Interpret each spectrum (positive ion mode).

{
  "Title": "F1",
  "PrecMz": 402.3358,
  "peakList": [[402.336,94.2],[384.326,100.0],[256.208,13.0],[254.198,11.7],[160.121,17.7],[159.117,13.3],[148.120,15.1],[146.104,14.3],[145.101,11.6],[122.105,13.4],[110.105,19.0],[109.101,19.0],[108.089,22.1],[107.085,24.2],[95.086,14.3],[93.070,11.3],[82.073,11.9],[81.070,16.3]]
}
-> Candidate ion formulas, none certain: C26H44NO2+ (score 0.84, explains 46%). Top candidate: [M+H]+ of C26H43NO2. Mass differences fit H2O to 384.326. Small ions: 159.117 C12H15+, 145.101 C11H13+, 109.101 C8H13+, 107.085 C8H11+, 95.086 C7H11+, 93.070 C7H9+, 81.070 C6H9+. RT = 364 s

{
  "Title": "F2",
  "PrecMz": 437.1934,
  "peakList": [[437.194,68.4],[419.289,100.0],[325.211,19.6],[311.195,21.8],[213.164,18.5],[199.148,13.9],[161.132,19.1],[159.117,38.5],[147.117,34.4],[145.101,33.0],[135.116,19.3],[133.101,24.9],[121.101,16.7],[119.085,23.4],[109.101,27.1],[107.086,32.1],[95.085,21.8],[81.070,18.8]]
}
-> Ion C21H34KO7+, likely [M+K]+ of C21H34O7; structure open. This scan alone may not settle the call. RT = 370 s

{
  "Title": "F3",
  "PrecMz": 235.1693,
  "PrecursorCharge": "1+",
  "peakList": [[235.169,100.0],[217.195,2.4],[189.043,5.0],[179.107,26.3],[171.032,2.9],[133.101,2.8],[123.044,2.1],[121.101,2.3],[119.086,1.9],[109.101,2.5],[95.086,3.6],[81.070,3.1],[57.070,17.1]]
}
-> Likely 3,5-Ditert-butyl-4-hydroxybenzaldehyde, CC(C)(C)c1cc(C=O)cc(C(C)(C)C)c1O (C15H22O2, [M+H]+). RT = 382 s.
Ranked candidates for C15H22O2 [M+H]+: 3,5-Ditert-butyl-4-hydroxybenzaldehyde, CC(C)(C)c1cc(C=O)cc(C(C)(C)C)c1O: 0.84; 3,5-Di-tert-butylsalicylaldehyde, CC(C)(C)c1cc(C=O)c(O)c(C(C)(C)C)c1: 0.06; other: 0.10

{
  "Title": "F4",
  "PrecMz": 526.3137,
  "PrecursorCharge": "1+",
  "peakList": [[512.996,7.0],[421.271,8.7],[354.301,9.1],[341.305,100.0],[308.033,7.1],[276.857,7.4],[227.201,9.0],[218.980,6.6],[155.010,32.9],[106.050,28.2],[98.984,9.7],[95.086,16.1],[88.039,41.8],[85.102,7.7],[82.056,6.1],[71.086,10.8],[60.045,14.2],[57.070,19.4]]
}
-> A weak lead: LPS 18:0, C24H48NO9P, [M+H]+. RT = 407 s

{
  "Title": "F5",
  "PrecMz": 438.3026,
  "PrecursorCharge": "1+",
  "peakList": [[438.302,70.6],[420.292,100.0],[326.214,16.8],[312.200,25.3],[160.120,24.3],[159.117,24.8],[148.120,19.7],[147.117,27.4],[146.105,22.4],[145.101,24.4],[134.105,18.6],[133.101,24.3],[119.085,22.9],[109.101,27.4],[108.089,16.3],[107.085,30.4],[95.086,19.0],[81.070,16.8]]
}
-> Candidate ion formulas, none certain: C25H44NO3S+ (score 0.39, explains 73%). Mass differences fit H2O to 420.292. Small ions: 159.117 C12H15+, 147.117 C11H15+, 145.101 C11H13+, 133.101 C10H13+, 119.085 C9H11+, 109.101 C8H13+, 107.085 C8H11+, 95.086 C7H11+. RT = 369 s

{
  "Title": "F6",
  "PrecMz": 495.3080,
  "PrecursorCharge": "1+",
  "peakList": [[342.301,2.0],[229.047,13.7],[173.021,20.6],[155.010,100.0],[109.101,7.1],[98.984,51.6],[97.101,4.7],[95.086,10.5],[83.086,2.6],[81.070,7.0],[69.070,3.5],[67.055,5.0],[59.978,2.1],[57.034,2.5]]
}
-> Ion C24H48O8P+, likely [M+H]+ of C24H47O8P; structure open. Likely class: Glycerophospholipids. RT = 407 s

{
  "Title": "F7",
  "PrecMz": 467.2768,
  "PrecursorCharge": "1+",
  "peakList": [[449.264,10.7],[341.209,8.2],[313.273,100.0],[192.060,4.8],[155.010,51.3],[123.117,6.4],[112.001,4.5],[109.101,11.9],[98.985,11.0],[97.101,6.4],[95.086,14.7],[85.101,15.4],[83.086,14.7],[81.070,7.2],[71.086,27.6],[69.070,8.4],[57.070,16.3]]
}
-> Tentative composition C22H44O8P+. Likely class: Glycerophospholipids. RT = 383 s

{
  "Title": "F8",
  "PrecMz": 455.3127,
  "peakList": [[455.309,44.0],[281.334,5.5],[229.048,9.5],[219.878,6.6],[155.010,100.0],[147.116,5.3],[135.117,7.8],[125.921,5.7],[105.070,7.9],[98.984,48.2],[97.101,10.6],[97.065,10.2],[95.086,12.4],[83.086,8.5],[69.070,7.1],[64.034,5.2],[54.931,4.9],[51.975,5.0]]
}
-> Tentative composition C27H44NaO4+. Another ion of the same compound would help confirm this. RT = 370 s

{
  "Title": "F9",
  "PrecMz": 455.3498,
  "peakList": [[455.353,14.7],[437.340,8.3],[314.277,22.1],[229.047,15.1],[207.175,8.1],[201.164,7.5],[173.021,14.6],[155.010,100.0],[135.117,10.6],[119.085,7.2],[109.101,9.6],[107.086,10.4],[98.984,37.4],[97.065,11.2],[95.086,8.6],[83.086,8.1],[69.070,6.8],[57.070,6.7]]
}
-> Candidate ion formulas, none certain: C28H48NaO3+ (score 0.11, explains 76%). Small ions: 135.117 C10H15+, 119.085 C9H11+, 109.101 C8H13+, 107.086 C8H11+, 97.065 C6H9O+, 95.086 C7H11+, 83.086 C6H11+, 69.070 C5H9+. RT = 374 s

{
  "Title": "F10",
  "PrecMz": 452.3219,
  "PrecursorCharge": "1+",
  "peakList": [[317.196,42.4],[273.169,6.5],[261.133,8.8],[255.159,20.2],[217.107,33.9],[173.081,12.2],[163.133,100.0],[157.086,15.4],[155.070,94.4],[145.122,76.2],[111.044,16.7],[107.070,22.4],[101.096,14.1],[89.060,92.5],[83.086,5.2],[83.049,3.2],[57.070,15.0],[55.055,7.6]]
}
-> Likely Bis[2-(2-butoxyethoxy)ethyl] hexandioate, CCCCOCCOCCOC(=O)CCCCC(=O)OCCOCCOCCCC (C22H42O8, [M+NH4]+). RT = 386 s.
Ranked candidates for C22H42O8 [M+NH4]+: Bis[2-(2-butoxyethoxy)ethyl] hexandioate, CCCCOCCOCCOC(=O)CCCCC(=O)OCCOCCOCCCC: 0.71; bis[2-(2-butoxyethoxy)ethyl] 2-propylpropanedioate, CCCCOCCOCCOC(=O)C(CCC)C(=O)OCCOCCOCCCC: 0.03; other: 0.26

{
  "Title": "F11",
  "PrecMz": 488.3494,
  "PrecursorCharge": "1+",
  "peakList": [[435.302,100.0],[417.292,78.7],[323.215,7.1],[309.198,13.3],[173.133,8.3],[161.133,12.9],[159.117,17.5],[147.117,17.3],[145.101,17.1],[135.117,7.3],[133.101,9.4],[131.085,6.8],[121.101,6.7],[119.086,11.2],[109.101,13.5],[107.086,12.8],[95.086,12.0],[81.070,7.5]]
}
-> Candidate ion formulas, none certain: C26H51NO5P+ (score 0.35, explains 92%). Small ions: 161.133 C12H17+, 159.117 C12H15+, 147.117 C11H15+, 145.101 C11H13+, 119.086 C9H11+, 109.101 C8H13+, 107.086 C8H11+, 95.086 C7H11+. RT = 368 s

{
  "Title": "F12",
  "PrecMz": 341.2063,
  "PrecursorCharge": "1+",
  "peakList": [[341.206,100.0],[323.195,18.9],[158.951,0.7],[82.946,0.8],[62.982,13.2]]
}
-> Tentative composition C17H29N2O5+. This scan alone may not settle the call. RT = 382 s

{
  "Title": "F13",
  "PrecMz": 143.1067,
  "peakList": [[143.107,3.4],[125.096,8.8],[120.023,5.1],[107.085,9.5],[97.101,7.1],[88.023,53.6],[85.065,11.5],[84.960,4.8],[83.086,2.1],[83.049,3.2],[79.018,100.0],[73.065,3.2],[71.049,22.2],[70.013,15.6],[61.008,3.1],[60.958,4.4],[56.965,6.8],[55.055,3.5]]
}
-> Ion C8H15O2+, likely [M+H]+ of C8H14O2; structure open. Much of the strong signal is not assigned to this ion. RT = 398 s

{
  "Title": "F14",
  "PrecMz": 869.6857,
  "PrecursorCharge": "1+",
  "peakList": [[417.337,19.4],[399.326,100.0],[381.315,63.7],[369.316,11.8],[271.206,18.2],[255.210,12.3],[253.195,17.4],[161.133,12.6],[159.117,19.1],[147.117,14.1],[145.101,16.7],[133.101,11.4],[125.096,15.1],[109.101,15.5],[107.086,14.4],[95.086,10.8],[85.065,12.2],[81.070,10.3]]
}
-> Ion C54H93O8+, likely [2M+H]+ of C27H46O4; structure open. Another ion of the same compound would help confirm this. RT = 365 s

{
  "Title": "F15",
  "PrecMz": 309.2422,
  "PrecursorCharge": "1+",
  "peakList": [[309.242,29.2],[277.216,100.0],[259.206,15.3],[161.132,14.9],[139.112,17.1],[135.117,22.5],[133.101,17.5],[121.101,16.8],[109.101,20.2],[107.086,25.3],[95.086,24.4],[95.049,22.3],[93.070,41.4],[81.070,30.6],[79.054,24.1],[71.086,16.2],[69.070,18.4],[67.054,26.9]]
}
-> A weak lead: FA 18:3;O methyl ester, C19H32O3, [M+H]+. RT = 395 s

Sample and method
Source given for the study: environmental samples
Instrument: Q Exactive
Method: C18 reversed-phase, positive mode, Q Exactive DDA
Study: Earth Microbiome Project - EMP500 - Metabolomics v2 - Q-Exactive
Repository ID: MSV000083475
